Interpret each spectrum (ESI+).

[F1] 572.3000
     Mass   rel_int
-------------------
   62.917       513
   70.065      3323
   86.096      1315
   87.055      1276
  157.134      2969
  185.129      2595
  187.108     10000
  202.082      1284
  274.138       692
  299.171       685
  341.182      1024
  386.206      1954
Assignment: Small ions: 157.134 C8H17N2O+, 87.055 C3H7N2O+, 86.096 C5H12N+, 70.065 C4H8N+. RT = 1.2 min

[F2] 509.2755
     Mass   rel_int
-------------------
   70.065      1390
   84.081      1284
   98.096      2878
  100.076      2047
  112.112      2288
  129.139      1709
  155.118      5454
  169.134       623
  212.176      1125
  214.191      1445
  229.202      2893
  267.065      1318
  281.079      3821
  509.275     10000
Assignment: C28H37N4O5+; most likely C28H36N4O5 as [M+H]+. No structure assigned. A better scan would help confirm this. RT = 1.7 min.
Peaks: 70.065 C4H8N+; 84.081 C5H10N+; 98.096 C6H12N+; 100.076 C5H10NO+; 112.112 C7H14N+; 129.139 C7H17N2+; 155.118 C8H15N2O+; 169.134 C9H17N2O+; 212.176 C11H22N3O+; 214.191 C11H24N3O+; 229.202 C11H25N4O+; 509.275 C28H37N4O5+ precursor

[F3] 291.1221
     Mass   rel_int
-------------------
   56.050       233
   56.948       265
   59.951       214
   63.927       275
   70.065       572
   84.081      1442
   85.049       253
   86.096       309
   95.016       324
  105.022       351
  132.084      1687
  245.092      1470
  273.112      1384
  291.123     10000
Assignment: Losses from the precursor: H2O to 273.112. Small ions: 86.096 C5H12N+, 84.081 C5H10N+, 70.065 C4H8N+, 56.050 C3H6N+. RT = 1.7 min

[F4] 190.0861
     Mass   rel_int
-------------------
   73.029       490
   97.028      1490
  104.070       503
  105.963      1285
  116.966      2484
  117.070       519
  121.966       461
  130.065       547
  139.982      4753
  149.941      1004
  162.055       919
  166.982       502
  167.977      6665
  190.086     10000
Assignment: Likely inorganic or metal-containing ion. RT = 1.6 min

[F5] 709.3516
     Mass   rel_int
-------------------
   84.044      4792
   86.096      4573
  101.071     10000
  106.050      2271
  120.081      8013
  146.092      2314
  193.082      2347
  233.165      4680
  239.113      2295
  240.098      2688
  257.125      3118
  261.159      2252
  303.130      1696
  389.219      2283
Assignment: Small ions: 146.092 C5H12N3O2+, 120.081 C8H10N+, 106.050 C3H8NO3+, 101.071 C4H9N2O+, 86.096 C5H12N+, 84.044 C4H6NO+. RT = 1.5 min

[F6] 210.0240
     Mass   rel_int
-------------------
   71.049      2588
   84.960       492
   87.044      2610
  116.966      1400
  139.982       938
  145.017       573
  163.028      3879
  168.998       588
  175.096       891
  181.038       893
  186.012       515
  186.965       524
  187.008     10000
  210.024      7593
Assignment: Unassigned. RT = 1.1 min

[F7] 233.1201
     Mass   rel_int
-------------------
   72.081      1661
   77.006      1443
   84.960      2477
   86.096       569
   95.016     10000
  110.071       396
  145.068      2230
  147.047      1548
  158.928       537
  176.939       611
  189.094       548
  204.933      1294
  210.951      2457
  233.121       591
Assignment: Unassigned. RT = 1.7 min

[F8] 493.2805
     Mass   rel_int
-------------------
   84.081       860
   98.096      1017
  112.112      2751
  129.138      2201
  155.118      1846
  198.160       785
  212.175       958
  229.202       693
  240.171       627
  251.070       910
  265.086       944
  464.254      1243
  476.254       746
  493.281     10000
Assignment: [M+H]+ of C28H36N4O4; a weak lead is O=C1C2c3cc(ccc3OC2c2ccc(O)cc2)C2CC(O)=NCCCN1CCCCNCCCN2 or something close to it. RT = 1.3 min.
Peaks: 84.081 C5H10N+; 98.096 C6H12N+; 112.112 C7H14N+; 129.138 C7H17N2+; 155.118 C8H15N2O+; 198.160 C10H20N3O+; 212.175 C11H22N3O+; 229.202 C11H25N4O+; 240.171 C12H22N3O2+; 251.070 C16H11O3+; 265.086 C17H13O3+; 464.254 C27H34N3O4+ (CH3N lost); 476.254 C28H34N3O4+ (NH3 lost); 493.281 C28H37N4O4+ precursor
Possible structures for C28H36N4O4 [M+H]+ (probability): O=C1C2c3cc(ccc3OC2c2ccc(O)cc2)C2CC(O)=NCCCN1CCCCNCCCN2 (0.42); O=C1CC2NCCCNCCCCN(CCCN1)C(=O)C1c3c(cccc32)OC1c1ccc(O)cc1 (0.13); O=C1CC2NCCCNCCCCN(CCCN1)C(=O)C=Cc1ccc(O)c(c1)Oc1ccc2cc1 (0.06); none of these (0.39)

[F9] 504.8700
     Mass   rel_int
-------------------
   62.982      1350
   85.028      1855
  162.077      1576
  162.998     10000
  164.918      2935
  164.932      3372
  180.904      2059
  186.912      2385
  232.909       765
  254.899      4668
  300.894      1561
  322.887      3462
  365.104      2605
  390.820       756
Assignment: Small ions: 85.028 C4H5O2+. RT = 0.3 min

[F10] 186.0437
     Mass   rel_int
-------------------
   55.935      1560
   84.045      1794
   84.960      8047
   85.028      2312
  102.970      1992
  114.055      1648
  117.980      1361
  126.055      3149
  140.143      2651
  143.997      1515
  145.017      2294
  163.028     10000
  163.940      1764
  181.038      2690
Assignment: Probably not a sample metabolite as such: calcium adduct ion, CaC6H12NO3+. RT = 1.1 min

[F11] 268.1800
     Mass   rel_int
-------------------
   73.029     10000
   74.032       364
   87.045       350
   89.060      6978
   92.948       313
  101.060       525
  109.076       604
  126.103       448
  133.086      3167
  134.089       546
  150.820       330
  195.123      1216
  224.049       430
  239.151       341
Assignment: Small ions: 109.076 C6H9N2+, 89.060 C4H9O2+. RT = 1.4 min

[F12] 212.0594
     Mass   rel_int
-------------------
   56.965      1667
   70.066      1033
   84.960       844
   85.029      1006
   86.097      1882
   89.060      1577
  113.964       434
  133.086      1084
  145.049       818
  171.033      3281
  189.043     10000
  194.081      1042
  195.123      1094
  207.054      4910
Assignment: Small ions: 133.086 C6H13O3+, 89.060 C4H9O2+, 86.097 C5H12N+, 70.066 C4H8N+. RT = 0.7 min

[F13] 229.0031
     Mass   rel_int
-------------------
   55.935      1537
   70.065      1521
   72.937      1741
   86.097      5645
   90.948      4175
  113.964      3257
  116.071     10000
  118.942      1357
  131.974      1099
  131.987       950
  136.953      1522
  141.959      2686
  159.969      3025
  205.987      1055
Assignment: Likely inorganic or metal-containing ion. RT = 1.1 min

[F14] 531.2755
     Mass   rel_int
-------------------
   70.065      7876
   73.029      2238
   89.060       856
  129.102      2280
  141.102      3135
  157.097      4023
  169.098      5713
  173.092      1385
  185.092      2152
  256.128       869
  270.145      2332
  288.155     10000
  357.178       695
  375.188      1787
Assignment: Small ions: 173.092 C7H13N2O3+, 157.097 C7H13N2O2+, 141.102 C7H13N2O+, 129.102 C6H13N2O+, 89.060 C4H9O2+, 73.029 C3H5O2+, 70.065 C4H8N+. RT = 0.6 min

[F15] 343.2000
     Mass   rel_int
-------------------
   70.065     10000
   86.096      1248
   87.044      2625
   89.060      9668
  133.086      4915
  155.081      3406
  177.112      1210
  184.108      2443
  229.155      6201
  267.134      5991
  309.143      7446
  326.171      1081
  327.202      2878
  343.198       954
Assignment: Small ions: 133.086 C6H13O3+, 89.060 C4H9O2+, 87.044 C4H7O2+, 86.096 C5H12N+, 70.065 C4H8N+. RT = 1.2 min

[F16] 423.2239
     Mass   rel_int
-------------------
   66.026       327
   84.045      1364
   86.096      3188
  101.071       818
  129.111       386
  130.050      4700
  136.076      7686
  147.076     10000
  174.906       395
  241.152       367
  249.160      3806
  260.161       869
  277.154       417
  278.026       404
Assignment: [M+H]+ of C20H30N4O6; a weak lead is Tyr-Leu-Gln, CC(C)CC(NC(=O)C(N)Cc1ccc(O)cc1)C(=O)NC(CCC(N)=O)C(=O)O or something close to it. Class: Polypeptides. RT = 0.7 min.
Peaks: 84.045 C4H6NO+; 86.096 C5H12N+; 101.071 C4H9N2O+; 130.050 C5H8NO3+; 136.076 C8H10NO+; 147.076 C5H11N2O3+; 249.160 C14H21N2O2+; 260.161 C11H22N3O4+; 277.154 C15H21N2O3+
Possible structures for C20H30N4O6 [M+H]+ (probability): Tyr-Leu-Gln, CC(C)CC(NC(=O)C(N)Cc1ccc(O)cc1)C(=O)NC(CCC(N)=O)C(=O)O (0.18); none of these (0.82)

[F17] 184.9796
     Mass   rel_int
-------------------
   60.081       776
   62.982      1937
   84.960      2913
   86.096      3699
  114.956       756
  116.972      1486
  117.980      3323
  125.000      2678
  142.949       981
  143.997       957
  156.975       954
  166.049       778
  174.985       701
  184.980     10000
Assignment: Not annotated. RT = 0.3 min

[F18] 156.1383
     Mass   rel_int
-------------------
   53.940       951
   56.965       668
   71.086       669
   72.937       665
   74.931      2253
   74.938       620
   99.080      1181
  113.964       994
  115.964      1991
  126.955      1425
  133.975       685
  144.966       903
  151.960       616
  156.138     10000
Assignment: Tentative composition C9H18NO+. RT = 1.4 min

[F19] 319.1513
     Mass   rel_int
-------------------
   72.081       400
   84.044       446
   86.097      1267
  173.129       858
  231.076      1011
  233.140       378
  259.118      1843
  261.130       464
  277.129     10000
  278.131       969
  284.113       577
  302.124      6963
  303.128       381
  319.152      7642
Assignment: Tentative composition C14H19N6O3+. RT = 1.5 min.
Peaks: 84.044 C4H6NO+; 86.097 C5H12N+; 231.076 C12H11N2O3+ (C2H8N4 lost); 259.118 C13H15N4O2+ (CH4N2O lost); 277.129 C13H17N4O3+ (CH2N2 lost); 284.113 C14H14N5O2+ (H2O + NH3 lost); 302.124 C14H16N5O3+ (NH3 lost); 319.152 C14H19N6O3+ precursor

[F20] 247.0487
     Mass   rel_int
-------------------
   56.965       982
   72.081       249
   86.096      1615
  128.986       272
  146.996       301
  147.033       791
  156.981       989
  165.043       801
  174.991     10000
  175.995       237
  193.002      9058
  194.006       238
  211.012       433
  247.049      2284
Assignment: Likely metal adduct ion. RT = 0.4 min

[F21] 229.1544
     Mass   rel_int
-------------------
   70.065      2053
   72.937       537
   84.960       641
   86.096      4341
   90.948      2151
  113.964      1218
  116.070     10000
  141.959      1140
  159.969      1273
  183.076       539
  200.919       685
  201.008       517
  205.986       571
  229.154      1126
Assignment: [M+H]+ of C11H20N2O3; a weak lead is H-Ile-Pro-OH, CCC(C)C(N)C(=O)N1CCCC1C(=O)O or something close to it. Class: Carboxylic acids and derivatives. RT = 1.2 min.
Peaks: 70.065 C4H8N+; 86.096 C5H12N+; 116.070 C5H10NO2+; 229.154 C11H21N2O3+ precursor
Possible structures for C11H20N2O3 [M+H]+ (probability): H-Ile-Pro-OH, CCC(C)C(N)C(=O)N1CCCC1C(=O)O (0.23); Leucylproline, CC(C)CC(N)C(=O)N1CCCC1C(=O)O (0.11); none of these (0.66)

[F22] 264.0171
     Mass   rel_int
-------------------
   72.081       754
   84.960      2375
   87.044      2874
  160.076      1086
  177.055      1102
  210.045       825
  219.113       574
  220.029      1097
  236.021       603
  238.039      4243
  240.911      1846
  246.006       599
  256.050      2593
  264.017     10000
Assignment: Losses from the precursor: CO2 to 220.029. Small ions: 87.044 C4H7O2+. RT = 1.5 min

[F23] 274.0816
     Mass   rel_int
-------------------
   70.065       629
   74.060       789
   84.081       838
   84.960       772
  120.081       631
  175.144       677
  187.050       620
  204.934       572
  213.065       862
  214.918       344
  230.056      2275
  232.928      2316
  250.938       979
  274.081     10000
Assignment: Small ions: 120.081 C8H10N+, 84.081 C5H10N+, 74.060 C3H8NO+, 70.065 C4H8N+. RT = 1.7 min

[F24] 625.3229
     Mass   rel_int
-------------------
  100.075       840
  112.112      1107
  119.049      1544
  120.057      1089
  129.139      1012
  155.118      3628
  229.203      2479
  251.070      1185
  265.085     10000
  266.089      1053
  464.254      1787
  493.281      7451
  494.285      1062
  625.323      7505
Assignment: Losses from the precursor: C5H8O4 to 493.281. Small ions: 129.139 C7H17N2+, 112.112 C7H14N+. RT = 1.7 min

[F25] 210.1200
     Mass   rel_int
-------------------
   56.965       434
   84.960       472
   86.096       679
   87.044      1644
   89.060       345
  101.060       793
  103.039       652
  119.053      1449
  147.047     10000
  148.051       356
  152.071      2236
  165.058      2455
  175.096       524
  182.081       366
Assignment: Small ions: 101.060 C5H9O2+, 87.044 C4H7O2+, 86.096 C5H12N+. RT = 0.5 min

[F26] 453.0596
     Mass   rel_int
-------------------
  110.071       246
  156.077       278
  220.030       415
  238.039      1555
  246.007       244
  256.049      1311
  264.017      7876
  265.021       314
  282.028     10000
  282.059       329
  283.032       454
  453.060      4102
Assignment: Tentative formulas, best first: C18H17N2O10S+ 0.22. RT = 1.4 min

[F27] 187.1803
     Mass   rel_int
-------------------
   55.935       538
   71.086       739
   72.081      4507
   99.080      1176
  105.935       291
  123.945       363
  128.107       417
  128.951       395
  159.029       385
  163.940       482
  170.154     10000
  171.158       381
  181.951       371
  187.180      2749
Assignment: [M+H]+ of C10H22N2O; a weak lead is putrescine-C6:0, CCCCCC(=O)NCCCCN or something close to it. The candidate was generated in silico. Class: Carboximidic acids and derivatives. RT = 1.5 min.
Peaks: 71.086 C5H11+; 72.081 C4H10N+; 99.080 C6H11O+ (C4H12N2 lost); 128.107 C7H14NO+ (C3H9N lost); 170.154 C10H20NO+ (NH3 lost); 187.180 C10H23N2O+ precursor
Possible structures for C10H22N2O [M+H]+ (probability): putrescine-C6:0, CCCCCC(=O)NCCCCN (in silico) (0.59); none of these (0.41)

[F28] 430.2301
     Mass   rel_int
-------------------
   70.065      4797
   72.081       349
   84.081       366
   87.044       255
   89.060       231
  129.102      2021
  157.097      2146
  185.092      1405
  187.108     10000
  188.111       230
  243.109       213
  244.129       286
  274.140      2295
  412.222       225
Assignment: Small ions: 157.097 C7H13N2O2+, 129.102 C6H13N2O+, 70.065 C4H8N+. Tentative formulas, best first: C21H33N3NaO5+ 0.13. RT = 0.5 min

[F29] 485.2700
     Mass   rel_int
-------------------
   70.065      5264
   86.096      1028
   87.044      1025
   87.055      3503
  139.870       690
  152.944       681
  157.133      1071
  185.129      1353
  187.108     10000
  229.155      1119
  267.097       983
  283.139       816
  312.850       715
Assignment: C21H37N6O7+; most likely C21H36N6O7 as [M+H]+. No structure assigned. A better scan would help confirm this. RT = 1.2 min.
Peaks: 70.065 C4H8N+; 86.096 C5H12N+; 87.044 C4H7O2+; 87.055 C3H7N2O+; 157.133 C8H17N2O+; 185.129 C9H17N2O2+; 187.108 C8H15N2O3+; 229.155 C11H21N2O3+; 267.097 C12H15N2O5+; 283.139 C12H19N4O4+

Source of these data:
Source given for the study: environmental samples
MS platform: Q Exactive
Preparation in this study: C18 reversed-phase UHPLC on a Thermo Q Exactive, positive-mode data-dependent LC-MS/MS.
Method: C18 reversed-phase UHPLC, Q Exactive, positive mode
Project: EMP 500 Metabolomics
